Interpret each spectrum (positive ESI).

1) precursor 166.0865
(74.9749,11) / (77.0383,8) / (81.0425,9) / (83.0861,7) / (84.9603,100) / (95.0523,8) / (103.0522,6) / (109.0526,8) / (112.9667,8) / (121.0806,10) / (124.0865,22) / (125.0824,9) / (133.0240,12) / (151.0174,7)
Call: Ion formula C9H12NO2+; adduct and structure open. Some main peaks are unassigned, so the spectrum may be mixed. Eluted at 5.5 min.

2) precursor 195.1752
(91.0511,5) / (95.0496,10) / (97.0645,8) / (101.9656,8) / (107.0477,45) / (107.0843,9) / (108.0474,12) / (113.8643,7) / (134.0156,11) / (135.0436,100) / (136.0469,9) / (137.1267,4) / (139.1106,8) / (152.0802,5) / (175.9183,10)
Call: Best ion formula, uncertain: C13H23O+. A better scan would help confirm this. Some main peaks are unassigned, so the spectrum may be mixed. Eluted at 6.1 min.

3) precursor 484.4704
(75.0257,7) / (83.0826,8) / (88.0759,32) "C4H10NO+" / (185.0764,8) / (193.0835,7) / (202.2136,8) / (224.8808,7) / (228.2322,100) "C14H30NO+" / (229.2339,20) / (246.2437,23) "C14H32NO2+" / (249.1820,9) / (255.2306,23) "C16H31O2+" / (256.2635,37) "C16H34NO+" / (258.2766,12) / (274.2807,15) / (283.2656,70) / (284.2661,31) / (484.4708,62) "C30H62NO3+ precursor"
Call: Best ion formula, uncertain: C30H62NO3+. A better scan would help confirm this. Estimated probability 0.89. Eluted at 6.6 min.

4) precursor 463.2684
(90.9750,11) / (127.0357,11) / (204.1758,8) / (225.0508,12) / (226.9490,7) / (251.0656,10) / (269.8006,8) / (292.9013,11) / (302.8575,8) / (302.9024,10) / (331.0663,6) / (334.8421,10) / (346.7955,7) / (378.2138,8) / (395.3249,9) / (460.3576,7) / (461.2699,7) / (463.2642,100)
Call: Best ion formula, uncertain: C24H40NaO7+. A better scan would help confirm this. Eluted at 6.5 min.

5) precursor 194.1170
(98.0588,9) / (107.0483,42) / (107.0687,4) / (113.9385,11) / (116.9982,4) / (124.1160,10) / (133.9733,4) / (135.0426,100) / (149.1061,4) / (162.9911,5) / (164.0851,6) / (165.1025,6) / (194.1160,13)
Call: Ion formula C11H16NO2+; adduct and structure open. A better scan would help confirm this. Eluted at 5.9 min.

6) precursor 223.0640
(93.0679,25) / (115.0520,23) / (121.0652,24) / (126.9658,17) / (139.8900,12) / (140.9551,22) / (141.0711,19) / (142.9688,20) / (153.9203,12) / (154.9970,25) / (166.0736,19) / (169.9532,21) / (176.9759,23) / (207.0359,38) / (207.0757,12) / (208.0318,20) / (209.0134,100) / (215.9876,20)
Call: Likely siloxane background ion. A better scan would help confirm this. Estimated probability 0.93. Eluted at 5.9 min.

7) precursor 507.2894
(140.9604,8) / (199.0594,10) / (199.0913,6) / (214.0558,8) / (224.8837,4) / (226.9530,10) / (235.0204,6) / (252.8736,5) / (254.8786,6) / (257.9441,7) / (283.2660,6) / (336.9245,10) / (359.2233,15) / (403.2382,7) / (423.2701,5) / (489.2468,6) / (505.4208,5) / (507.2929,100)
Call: Best ion formula, uncertain: C26H44NaO8+. A better scan would help confirm this. Eluted at 6.5 min.

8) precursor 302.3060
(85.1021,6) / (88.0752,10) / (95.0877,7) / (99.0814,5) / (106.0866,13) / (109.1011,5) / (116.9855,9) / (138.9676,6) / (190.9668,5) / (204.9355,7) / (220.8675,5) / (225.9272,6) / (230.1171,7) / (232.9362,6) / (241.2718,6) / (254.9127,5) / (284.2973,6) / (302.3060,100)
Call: Ion formula C18H40NO2+; adduct and structure open. Eluted at 5.0 min.

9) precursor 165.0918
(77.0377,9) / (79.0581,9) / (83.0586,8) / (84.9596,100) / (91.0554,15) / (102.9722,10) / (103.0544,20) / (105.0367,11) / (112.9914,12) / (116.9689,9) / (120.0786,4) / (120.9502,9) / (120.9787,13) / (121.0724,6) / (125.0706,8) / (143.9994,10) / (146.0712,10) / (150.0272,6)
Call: Best ion formula, uncertain: C10H13O2+. This spectrum alone may not be enough to confirm it. Some main peaks are unassigned, so the spectrum may be mixed. Eluted at 4.9 min.

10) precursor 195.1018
(77.0415,8) / (79.0530,23) / (94.0385,7) / (95.0491,39) "C6H7O+ (loss of C5H8O2)" / (101.9392,7) / (106.0708,5) / (107.0492,72) "C7H7O+ (loss of C4H8O2)" / (108.0546,5) / (119.0671,7) / (121.0263,48) / (122.0294,6) / (134.9396,8) / (135.0438,100) "C8H7O2+ (loss of C3H8O)" / (136.0494,7) / (139.0387,8) "C7H7O3+ (loss of C4H8)" / (149.0561,11) / (179.9689,8) / (183.0753,6)
Call: Likely formula C11H14O3 ([M+H]+, ion C11H15O3+). A better scan would help confirm this. Estimated probability 0.75. Eluted at 5.4 min.

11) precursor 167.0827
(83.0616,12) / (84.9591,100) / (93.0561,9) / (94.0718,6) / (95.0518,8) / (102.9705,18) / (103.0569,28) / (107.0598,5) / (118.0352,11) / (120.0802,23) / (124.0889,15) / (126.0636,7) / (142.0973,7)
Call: Low-mass fragments fit 120.0802 C8H10N+, 107.0598 C6H7N2+. No formula scored well. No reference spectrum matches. Eluted at 6.0 min.

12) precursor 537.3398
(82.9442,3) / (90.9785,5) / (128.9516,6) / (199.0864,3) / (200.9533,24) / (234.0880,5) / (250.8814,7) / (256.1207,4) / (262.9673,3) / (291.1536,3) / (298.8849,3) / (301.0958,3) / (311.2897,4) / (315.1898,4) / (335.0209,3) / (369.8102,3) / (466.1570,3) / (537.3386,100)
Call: Best ion formula, uncertain: C28H50NaO8+. A better scan would help confirm this. Eluted at 6.4 min.

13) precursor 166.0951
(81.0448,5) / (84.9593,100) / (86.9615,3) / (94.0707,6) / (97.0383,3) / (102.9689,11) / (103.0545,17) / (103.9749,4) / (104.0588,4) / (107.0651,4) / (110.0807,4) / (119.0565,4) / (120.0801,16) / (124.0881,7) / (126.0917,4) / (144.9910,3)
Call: Low-mass fragments fit 120.0801 C8H10N+. No formula scored well. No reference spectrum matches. Eluted at 4.9 min.

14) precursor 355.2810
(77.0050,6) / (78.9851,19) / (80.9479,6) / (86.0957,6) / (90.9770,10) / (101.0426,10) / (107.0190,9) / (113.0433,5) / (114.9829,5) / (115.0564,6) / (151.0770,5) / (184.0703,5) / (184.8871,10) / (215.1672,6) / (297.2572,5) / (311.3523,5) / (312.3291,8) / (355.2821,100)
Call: Low-mass fragments fit 86.0957 C5H12N+. No formula scored well. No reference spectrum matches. Eluted at 6.6 min.

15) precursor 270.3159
(80.9464,1) / (85.1018,1) / (93.0709,1) / (102.1251,1) / (121.9686,1) / (143.0030,1) / (144.9370,1) / (152.0750,1) / (160.9605,1) / (174.0456,1) / (174.8983,1) / (184.2029,3) / (186.2215,30) "C12H28N+ (loss of C6H12)" / (187.2247,5) / (188.2264,1) / (204.9379,1) / (232.0373,1) / (270.3162,100) "C18H40N+ precursor"
Call: Ion formula C18H40N+; adduct and structure open. A better scan would help confirm this. Estimated probability 0.97. Eluted at 5.4 min.

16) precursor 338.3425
(81.0690,47) "C6H9+" / (83.0481,22) / (83.0848,100) "C6H11+" / (85.1009,17) "C6H13+" / (93.0692,29) "C7H9+" / (95.0859,42) "C7H11+" / (97.0639,28) "C6H9O+" / (97.1018,25) "C7H13+" / (100.0746,48) / (107.0852,26) "C8H11+" / (109.1002,29) "C8H13+" / (111.0817,25) / (111.1164,30) "C8H15+" / (121.1010,35) "C9H13+" / (125.0964,26) "C8H13O+" / (128.1071,31) "C7H14NO+" / (135.1176,53) "C10H15+" / (321.3192,20)
Call: Likely formula C22H43NO ([M+H]+, ion C22H44NO+). Class: Fatty Acyls. Estimated probability 0.95. Eluted at 6.5 min.

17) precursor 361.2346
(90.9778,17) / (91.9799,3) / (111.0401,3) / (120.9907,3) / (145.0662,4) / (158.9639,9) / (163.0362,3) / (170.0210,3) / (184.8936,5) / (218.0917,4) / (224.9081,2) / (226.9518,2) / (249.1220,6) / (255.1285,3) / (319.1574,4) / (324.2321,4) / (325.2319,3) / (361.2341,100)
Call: Best ion formula, uncertain: C20H34NaO4+. A better scan would help confirm this. Eluted at 6.4 min.

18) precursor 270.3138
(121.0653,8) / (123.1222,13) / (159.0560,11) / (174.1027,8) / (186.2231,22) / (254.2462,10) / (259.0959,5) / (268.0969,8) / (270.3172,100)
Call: Ion formula C18H40N+; adduct and structure open. A better scan would help confirm this. Eluted at 6.2 min.

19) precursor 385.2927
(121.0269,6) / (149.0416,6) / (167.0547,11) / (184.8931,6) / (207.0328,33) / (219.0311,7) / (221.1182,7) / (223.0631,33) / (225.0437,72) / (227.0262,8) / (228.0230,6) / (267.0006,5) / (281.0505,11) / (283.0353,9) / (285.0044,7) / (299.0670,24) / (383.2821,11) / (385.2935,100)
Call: Likely siloxane background ion. Estimated probability 0.95. Eluted at 6.5 min.

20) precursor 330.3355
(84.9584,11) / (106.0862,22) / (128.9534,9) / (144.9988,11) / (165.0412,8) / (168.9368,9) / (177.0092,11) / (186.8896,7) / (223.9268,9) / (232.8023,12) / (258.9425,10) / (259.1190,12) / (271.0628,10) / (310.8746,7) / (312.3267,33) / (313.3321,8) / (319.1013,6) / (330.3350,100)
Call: Ion formula C20H44NO2+; adduct and structure open. A better scan would help confirm this. Eluted at 5.7 min.

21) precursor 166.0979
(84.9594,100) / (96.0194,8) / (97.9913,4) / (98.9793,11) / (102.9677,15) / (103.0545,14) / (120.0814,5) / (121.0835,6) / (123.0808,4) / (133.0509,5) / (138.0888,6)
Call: Best ion formula, uncertain: C8H12N3O+. A better scan would help confirm this. Some main peaks are unassigned, so the spectrum may be mixed. Eluted at 4.8 min.

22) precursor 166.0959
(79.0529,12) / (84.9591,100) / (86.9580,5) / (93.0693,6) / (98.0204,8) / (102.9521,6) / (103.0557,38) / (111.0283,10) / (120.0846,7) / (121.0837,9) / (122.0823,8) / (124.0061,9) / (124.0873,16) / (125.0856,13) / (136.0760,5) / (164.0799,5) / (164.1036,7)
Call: Low-mass fragments fit 136.0760 C8H10NO+, 93.0693 C7H9+. No formula scored well. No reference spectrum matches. Eluted at 5.8 min.

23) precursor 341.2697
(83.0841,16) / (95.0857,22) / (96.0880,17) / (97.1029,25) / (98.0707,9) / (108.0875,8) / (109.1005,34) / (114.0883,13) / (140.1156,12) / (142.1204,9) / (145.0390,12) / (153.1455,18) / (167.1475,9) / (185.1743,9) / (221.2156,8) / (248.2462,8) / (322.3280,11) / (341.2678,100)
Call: Best ion formula, uncertain: C20H37O4+. Eluted at 6.6 min.

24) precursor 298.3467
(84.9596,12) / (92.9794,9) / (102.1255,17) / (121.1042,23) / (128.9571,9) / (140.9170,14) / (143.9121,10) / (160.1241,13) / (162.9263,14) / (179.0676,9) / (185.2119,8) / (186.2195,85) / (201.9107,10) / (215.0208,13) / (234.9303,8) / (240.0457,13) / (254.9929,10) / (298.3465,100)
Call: Best ion formula, uncertain: C20H44N+. Some main peaks are unassigned, so the spectrum may be mixed. Eluted at 5.8 min.

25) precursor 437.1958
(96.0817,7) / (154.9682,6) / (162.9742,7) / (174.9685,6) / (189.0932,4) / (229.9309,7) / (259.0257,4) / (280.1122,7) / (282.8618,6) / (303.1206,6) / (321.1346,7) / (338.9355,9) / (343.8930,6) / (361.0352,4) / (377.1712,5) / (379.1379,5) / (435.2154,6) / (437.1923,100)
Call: Best ion formula, uncertain: C24H30NaO6+. A better scan would help confirm this. Eluted at 5.5 min.

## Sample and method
MS platform: maXis
Method: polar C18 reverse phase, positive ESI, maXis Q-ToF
Run type: blank
Study: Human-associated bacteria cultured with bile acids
